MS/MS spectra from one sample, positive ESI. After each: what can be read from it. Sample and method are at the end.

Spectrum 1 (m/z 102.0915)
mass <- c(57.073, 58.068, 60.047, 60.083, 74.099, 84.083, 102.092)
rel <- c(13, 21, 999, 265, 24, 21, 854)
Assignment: Best ion formula, uncertain: C5H12NO+. Elutes at 51 s.

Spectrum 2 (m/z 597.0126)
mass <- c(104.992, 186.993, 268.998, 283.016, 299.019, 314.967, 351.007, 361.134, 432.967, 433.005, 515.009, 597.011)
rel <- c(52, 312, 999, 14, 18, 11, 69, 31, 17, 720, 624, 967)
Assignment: Probably not a sample metabolite as such: salt cluster ion, C14H21O14Na8+. (p = 0.87). Elutes at 25 s.

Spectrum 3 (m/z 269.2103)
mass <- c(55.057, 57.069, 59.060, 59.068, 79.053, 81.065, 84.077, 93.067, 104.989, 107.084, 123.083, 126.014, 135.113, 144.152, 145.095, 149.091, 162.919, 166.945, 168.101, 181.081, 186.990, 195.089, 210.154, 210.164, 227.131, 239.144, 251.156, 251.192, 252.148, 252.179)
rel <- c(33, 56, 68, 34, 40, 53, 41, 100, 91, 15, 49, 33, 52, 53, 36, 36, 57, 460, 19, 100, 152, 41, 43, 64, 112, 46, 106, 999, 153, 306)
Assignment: Small ions: 59.060 C2H7N2+, 57.069 C4H9+. Elutes at 17 s.

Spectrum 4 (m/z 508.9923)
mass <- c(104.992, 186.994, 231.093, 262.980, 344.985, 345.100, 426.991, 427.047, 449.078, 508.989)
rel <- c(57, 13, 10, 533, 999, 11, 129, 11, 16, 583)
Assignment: Likely inorganic or metal-containing ion. (p = 0.80). Elutes at 24 s.

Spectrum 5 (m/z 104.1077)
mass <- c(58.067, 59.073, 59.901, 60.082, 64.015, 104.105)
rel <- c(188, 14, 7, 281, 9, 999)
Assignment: Neutral losses: C2H6O to 58.067. Small ions: 60.082 C3H10N+. Elutes at 23 s.

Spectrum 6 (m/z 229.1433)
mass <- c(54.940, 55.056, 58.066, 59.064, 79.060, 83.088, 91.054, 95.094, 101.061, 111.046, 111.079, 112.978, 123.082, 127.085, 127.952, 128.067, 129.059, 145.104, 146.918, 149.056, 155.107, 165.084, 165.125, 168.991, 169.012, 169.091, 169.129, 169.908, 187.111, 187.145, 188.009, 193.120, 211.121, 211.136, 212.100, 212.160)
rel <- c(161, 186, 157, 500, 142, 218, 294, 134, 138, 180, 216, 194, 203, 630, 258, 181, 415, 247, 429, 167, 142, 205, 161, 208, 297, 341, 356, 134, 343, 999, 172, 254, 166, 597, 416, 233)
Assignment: Best ion formula, uncertain: C12H21O4+. The call may need more than this one scan. Elutes at 12 s.

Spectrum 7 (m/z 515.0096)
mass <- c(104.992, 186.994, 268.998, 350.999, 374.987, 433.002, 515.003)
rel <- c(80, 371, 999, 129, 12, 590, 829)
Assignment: Probably not a sample metabolite as such: salt cluster ion, C12H18O12Na7+. (p = 0.92). Elutes at 25 s.

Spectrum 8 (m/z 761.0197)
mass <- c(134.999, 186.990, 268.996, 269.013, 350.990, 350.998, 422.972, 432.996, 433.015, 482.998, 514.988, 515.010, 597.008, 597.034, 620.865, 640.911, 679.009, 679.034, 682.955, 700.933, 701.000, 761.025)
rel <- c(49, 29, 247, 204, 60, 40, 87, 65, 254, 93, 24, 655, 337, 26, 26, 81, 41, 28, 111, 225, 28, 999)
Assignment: Probably not a sample metabolite as such: salt cluster ion, C18H27O18Na10+. A better scan would help confirm this. (p = 0.85). Elutes at 25 s.

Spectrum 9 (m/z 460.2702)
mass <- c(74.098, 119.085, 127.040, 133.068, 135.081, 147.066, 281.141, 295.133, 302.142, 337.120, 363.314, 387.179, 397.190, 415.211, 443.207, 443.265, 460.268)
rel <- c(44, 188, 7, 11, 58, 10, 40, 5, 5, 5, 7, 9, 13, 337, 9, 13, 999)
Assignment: Best ion formula, uncertain: C26H38NO6+. (p = 0.59). Elutes at 36 s.
Peaks: 460.268 C26H38NO6+ precursor; 415.211 C24H31O6+ (C2H7N lost); 135.081 C9H11O+; 119.085 C9H11+; 74.098 C4H12N+

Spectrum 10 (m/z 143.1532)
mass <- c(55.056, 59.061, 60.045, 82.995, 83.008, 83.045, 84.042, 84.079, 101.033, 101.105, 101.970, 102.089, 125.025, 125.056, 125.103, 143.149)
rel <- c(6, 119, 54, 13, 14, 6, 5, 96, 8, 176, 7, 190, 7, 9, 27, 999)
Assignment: Neutral losses: C3H9N to 84.079. Small ions: 84.079 C5H10N+, 59.061 C2H7N2+. Elutes at 11 s.

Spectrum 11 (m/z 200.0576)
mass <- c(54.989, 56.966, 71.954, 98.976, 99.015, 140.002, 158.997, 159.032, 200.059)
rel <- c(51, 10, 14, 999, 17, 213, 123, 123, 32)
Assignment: Probably not a sample metabolite as such: calcium adduct ion, CaC7H14NO3+. (p = 0.58). Elutes at 52 s.

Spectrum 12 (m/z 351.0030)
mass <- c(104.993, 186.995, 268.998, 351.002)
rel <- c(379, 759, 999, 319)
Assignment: Probably not a sample metabolite as such: salt cluster ion, C8H12O8Na5+. (p = 0.88). Elutes at 23 s.

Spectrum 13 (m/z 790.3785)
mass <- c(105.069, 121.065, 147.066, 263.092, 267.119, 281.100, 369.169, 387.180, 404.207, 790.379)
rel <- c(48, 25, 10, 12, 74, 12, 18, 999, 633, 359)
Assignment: Best ion formula, uncertain: C44H56NO12+. Another ion of the same compound would help confirm this. (p = 0.71). Elutes at 35 s.
Peaks: 790.379 C44H56NO12+ precursor; 404.207 C22H30NO6+; 387.180 C22H27O6+; 105.069 C8H9+

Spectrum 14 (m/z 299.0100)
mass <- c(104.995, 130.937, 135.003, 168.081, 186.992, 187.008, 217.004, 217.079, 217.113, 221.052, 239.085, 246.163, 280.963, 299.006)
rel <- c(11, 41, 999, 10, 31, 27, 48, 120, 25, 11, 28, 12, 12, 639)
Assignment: Candidate ion formulas, none certain: C7H12N2O7PS+ (56% of fragment height). Elutes at 23 s.

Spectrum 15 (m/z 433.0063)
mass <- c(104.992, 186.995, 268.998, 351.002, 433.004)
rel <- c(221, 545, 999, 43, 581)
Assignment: Probably not a sample metabolite as such: salt cluster ion, C10H15O10Na6+. (p = 0.83). Elutes at 24 s.

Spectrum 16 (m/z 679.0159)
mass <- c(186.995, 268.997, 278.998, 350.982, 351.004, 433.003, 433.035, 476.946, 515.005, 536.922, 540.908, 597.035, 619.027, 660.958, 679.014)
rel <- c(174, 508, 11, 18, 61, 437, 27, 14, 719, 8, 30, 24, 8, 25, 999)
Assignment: Probably not a sample metabolite as such: salt cluster ion, C16H24O16Na9+. (p = 0.87). Elutes at 25 s.

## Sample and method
Material: lipid standards
Method: positive mode QTOF
Run type: standard
Project: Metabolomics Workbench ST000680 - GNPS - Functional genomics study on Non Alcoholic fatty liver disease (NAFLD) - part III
Keywords: Metabolomics Workbench, ST000680, MS analysis
